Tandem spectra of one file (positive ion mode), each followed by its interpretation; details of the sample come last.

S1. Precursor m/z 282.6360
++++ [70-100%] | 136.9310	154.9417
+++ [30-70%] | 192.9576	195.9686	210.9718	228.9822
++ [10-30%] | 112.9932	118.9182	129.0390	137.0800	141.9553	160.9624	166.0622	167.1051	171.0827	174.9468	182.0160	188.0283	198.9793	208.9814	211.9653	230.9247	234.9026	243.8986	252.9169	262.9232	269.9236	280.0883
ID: Likely inorganic or metal-containing ion. Elutes at 6.7 min.

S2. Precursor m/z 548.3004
++++ [70-100%] | 461.2670
+++ [30-70%] | 341.3068 [C21H41O3+]
++ [10-30%] | 120.9667	195.0035 [C3H9NaO6P+]	207.9995 [C3H8NNaO6P+]	342.3097	443.2569	462.2693	548.3013 [C24H48NNaO9P+ (precursor)]
+ [0-10%] | 107.0814	176.9950	189.9892 [C3H6NNaO5P+]	234.9967	312.9550	343.3174	361.7406	381.3024 [C23H41O4+ loss of CH7NNaO5P]	421.2820	444.2727	463.2785	475.0608	477.2386	478.2352	531.2825	543.1808
ID: A weak lead: LPS 18:0, C24H48NO9P, [M+Na]+. Elutes at 6.7 min.

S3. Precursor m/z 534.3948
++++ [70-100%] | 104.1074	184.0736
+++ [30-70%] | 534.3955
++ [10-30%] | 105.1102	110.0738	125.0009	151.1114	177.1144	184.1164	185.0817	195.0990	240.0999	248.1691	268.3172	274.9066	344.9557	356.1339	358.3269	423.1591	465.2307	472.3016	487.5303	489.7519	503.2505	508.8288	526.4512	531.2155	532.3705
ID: Tentative composition C28H57NO6P+. Elutes at 6.8 min.

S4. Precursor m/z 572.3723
++++ [70-100%] | 513.2993 [C25H47NaO7P+ loss of C3H9N]
+++ [30-70%] | 104.1070 [C5H14NO+]	247.9618
++ [10-30%] | 106.1116	146.9861	184.0739	229.9514	367.3272 [C26H41N+•]	510.2960	514.3002	515.3027	515.3192	572.3751 [C28H56NNaO7P+ (precursor)]
+ [0-10%] | 124.0822	135.0048	225.1253	241.1310	248.9409	278.9537	334.8910	368.3340 [C26H42N+]	375.1719	390.3172	419.7027	469.2682	469.3608	496.4073	527.2734
ID: C28H56NNaO7P+; most likely C28H56NO7P as [M+Na]+. No structure assigned. Elutes at 7.0 min.

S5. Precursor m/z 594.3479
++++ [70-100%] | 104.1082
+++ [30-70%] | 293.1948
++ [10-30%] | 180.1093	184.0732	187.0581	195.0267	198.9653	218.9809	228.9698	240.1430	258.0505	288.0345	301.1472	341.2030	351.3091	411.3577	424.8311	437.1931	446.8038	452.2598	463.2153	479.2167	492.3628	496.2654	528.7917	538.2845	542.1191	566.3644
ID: Precursor loses C4H8 to 538.2845. Elutes at 7.1 min.

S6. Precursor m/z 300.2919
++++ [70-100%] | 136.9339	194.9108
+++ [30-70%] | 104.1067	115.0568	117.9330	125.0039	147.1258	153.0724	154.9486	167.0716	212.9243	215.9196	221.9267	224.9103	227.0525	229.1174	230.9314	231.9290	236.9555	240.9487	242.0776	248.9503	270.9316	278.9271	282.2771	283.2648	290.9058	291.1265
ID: Composition C18H38NO2+; not identified further. Much of the strong signal is not assigned to this ion. Elutes at 7.2 min.

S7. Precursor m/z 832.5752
++++ [70-100%] | 507.2769 [C24H44O9P+]
+++ [30-70%] | 508.2794
++ [10-30%] | 184.0752 [C5H15NO4P+]	509.2777
+ [0-10%] | 134.0952	145.1098	148.1075	185.0763	226.9528	263.1234	268.0760	279.1266	320.9161	444.9548	491.2108	505.2840	510.2876 [C23H45NO9P+]	526.2229	578.8272	652.7401	706.8134	730.7216	764.6993	766.5771	776.5942	796.0764	829.6926	830.7209
ID: Tentative composition C44H83NO11P+. Elutes at 7.4 min.

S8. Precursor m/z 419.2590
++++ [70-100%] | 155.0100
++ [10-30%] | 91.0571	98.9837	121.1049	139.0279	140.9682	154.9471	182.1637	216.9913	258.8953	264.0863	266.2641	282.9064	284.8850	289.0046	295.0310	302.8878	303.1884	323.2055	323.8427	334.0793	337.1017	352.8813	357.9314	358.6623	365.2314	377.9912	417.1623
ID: Tentative composition C21H40O6P+. Much of the strong signal is not assigned to this ion. Elutes at 7.4 min.

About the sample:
Sample origin: Homo sapiens
MS platform: maXis
Preparation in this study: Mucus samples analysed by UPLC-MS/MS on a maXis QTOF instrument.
Sample metadata: material: sinus mucus
Study: CF sinusitis samples
